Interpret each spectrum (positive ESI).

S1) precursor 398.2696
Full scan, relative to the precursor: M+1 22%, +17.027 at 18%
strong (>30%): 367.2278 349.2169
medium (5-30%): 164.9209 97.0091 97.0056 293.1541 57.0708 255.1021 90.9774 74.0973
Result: Best ion formula, uncertain: C25H36NO3+. Observed at 4.2 min. Collision energy 27.5.
Assigned peaks: 57.0708 = C4H9+; 74.0973 = C4H12N+; 255.1021 = C16H15O3+; 349.2169 = C24H29O2+ (loss of CH7NO); 367.2278 = C24H31O3+ (loss of CH5N)

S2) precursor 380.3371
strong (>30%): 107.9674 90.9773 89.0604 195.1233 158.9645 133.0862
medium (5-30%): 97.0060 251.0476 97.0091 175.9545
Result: By mass alone: 133.0862 C6H13O3+, 89.0604 C4H9O2+. No confident formula. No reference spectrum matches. Observed at 10.9 min. Collision energy 27.5.

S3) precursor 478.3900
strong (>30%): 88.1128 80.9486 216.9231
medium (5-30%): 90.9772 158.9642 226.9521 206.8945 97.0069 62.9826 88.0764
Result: By mass alone: 88.1128 C5H14N+, 88.0764 C4H10NO+. No confident formula. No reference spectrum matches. The spectrum may be mixed. Observed at 23.2 min. Collision energy 27.5.

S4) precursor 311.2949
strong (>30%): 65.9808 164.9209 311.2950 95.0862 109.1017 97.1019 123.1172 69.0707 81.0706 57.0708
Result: Ion formula C20H39O2+; adduct and structure open. The spectrum may be mixed. Observed at 3.9 min. Collision energy 27.5.
Assigned peaks: 57.0708 = C4H9+; 69.0707 = C5H9+; 81.0706 = C6H9+; 95.0862 = C7H11+; 97.1019 = C7H13+; 109.1017 = C8H13+; 123.1172 = C9H15+; 311.2950 = precursor

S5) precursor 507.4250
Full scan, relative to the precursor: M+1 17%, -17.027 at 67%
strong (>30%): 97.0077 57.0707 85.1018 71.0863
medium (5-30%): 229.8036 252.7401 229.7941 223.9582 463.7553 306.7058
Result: Ion formula C31H56NO4+; adduct and structure open. The selected precursor is its M+1 isotope peak. Observed at 8.3 min. Collision energy 27.5.

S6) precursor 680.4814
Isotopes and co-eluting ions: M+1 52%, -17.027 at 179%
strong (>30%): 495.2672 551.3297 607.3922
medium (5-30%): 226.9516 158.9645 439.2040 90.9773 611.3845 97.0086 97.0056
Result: Tentatively Tris(2,4-di-tert-butylphenyl)phosphate, CC(C)(C)c1ccc(OP(=O)(Oc2ccc(C(C)(C)C)cc2C(C)(C)C)Oc2ccc(C(C)(C)C)cc2C(C)(C)C)c(C(C)(C)C)c1 (C42H63O4P, [M+NH4]+). Observed at 21.3 min. Collision energy 27.5.
Assigned peaks: 97.0056 = CH6O3P+; 439.2040 = C26H32O4P+; 495.2672 = C30H40O4P+; 551.3297 = C34H48O4P+; 607.3922 = C38H56O4P+ (loss of C4H11N)
Candidates for C42H63O4P [M+NH4]+, with the chance of each: 60% Tris(2,4-di-tert-butylphenyl)phosphate, CC(C)(C)c1ccc(OP(=O)(Oc2ccc(C(C)(C)C)cc2C(C)(C)C)Oc2ccc(C(C)(C)C)cc2C(C)(C)C)c(C(C)(C)C)c1; 40% other

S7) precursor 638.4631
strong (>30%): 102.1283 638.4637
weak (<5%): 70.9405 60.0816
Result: By mass alone: 102.1283 C6H16N+. No confident formula. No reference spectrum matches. The spectrum may be mixed. Observed at 12.0 min. Collision energy 27.5.

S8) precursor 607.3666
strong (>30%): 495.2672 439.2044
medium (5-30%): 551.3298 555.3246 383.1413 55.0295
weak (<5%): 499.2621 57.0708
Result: Tentative formulas, best first: C36H52N2O4P+ 0.77. The first would be C36H51N2O4P as [M+H]+. If C36H52N2O4P+: fragments: 551.3298 C34H48O4P+, 495.2672 C30H40O4P+, 439.2044 C26H32O4P+, 383.1413 C22H24O4P+, 55.0295 C2H3N2+. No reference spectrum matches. The spectrum may be mixed. Observed at 10.9 min. Collision energy 27.5.

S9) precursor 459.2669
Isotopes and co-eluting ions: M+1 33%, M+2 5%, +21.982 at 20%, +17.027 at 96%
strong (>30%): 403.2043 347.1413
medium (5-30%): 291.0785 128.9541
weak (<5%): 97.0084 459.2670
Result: Best ion formula, uncertain: C27H40O4P+. Observed at 4.6 min. Collision energy 27.5.
Assigned peaks: 291.0785 = C15H16O4P+; 347.1413 = C19H24O4P+; 403.2043 = C23H32O4P+ (loss of C4H8); 459.2670 = precursor

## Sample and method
Sample origin: Homo sapiens
Mass spectrometer: Thermo Q Exactive Orbitrap
Preparation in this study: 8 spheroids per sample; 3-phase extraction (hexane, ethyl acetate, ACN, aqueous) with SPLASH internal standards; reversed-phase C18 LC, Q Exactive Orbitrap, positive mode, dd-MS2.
This injection: material: Adipocyte spheroids; treatment: adipogenic differentiation cocktail; method: hexane phase; reversed phase C18; positive mode; strain: TERT-hWA; extract: hexane phase; time: day 0
Data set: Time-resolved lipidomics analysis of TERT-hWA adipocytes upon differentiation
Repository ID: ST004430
